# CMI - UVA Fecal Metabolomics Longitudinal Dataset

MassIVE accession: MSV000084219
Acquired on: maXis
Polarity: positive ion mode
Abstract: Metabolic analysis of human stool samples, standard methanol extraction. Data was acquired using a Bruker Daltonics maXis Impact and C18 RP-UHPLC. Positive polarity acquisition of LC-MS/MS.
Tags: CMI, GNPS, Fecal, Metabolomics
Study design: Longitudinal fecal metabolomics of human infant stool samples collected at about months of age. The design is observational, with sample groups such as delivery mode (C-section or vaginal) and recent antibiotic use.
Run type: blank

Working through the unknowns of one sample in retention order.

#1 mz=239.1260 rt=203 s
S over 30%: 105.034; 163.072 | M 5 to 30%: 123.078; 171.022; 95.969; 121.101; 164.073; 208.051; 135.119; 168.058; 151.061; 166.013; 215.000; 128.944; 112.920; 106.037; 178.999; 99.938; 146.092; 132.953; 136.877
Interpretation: Tentative composition C11H20NaO4+. Another ion of the same compound would help confirm this.

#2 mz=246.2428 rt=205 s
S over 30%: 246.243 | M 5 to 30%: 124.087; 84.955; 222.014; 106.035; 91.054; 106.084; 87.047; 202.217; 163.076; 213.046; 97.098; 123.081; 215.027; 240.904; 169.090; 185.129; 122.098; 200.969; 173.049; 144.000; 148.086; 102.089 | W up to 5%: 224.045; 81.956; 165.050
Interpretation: Tentative composition C14H32NO2+.

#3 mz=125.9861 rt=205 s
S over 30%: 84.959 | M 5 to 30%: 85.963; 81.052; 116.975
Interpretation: Reads as inorganic or metal-containing ion. A better scan would help confirm this.

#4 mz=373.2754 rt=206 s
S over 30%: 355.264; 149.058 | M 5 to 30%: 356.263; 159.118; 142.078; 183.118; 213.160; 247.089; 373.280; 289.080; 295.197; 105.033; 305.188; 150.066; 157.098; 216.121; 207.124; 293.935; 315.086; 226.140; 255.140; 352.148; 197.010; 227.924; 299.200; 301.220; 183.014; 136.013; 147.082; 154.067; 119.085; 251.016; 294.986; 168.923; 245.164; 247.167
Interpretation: Tentative composition C24H37O3+. Some main peaks are unassigned, so the spectrum may be mixed.

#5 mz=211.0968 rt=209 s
S over 30%: 149.060 [C9H9O2+ (C2H6O2 lost)]; 105.032 | M 5 to 30%: 183.016; 131.937; 125.988; 149.018; 85.065 [C5H9O+]; 113.023 [C5H5O3+ (C6H10O lost)] | W up to 5%: 77.037; 151.007; 175.155; 200.104; 170.008; 99.041; 168.072; 84.961; 153.090 [C9H13O2+ (C2H2O2 lost)]; 169.121; 180.010; 104.060; 193.132; 126.997; 134.976; 116.069; 121.104; 150.062; 195.134; 100.072; 149.969; 165.004; 99.076
Interpretation: C11H15O4+; most likely C11H14O4 as [M+H]+. No structure assigned.
Candidates for C11H14O4 [M+H]+, with the chance of each: 2-(2-Hydroxyethoxy)ethyl benzoate, O=C(OCCOCCO)c1ccccc1 19%; not listed 81%

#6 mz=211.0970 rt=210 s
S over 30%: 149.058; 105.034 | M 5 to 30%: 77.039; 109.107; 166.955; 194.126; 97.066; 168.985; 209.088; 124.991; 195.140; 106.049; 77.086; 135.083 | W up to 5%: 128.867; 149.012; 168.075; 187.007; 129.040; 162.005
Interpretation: C11H15O4+; most likely C11H14O4 as [M+H]+. No structure assigned. Some main peaks are unassigned, so the spectrum may be mixed.

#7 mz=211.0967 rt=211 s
S over 30%: 149.061 [C9H9O2+ (C2H6O2 lost)]; 105.033 [C7H5O+] | M 5 to 30%: 77.037; 150.066; 95.052; 190.060; 135.121; 110.974; 140.992; 97.065 [C6H9O+]; 110.109; 95.084; 163.077; 177.028 | W up to 5%: 206.033; 146.997; 147.079; 78.042; 157.053; 176.139
Interpretation: C11H15O4+; most likely C11H14O4 as [M+H]+. No structure assigned. A better scan would help confirm this.
Candidates for C11H14O4 [M+H]+, with the chance of each: 2-(2-Hydroxyethoxy)ethyl benzoate, O=C(OCCOCCO)c1ccccc1 41%; 2-(methoxymethoxy)ethyl benzoate, COCOCCOC(=O)c1ccccc1 19%; not listed 40%

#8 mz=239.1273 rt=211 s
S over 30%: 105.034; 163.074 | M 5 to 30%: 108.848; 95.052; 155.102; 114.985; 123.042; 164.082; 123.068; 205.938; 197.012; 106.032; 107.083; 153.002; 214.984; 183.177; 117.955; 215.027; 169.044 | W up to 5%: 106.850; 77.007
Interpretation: Composition C13H19O4+; not identified further. A better scan would help confirm this.
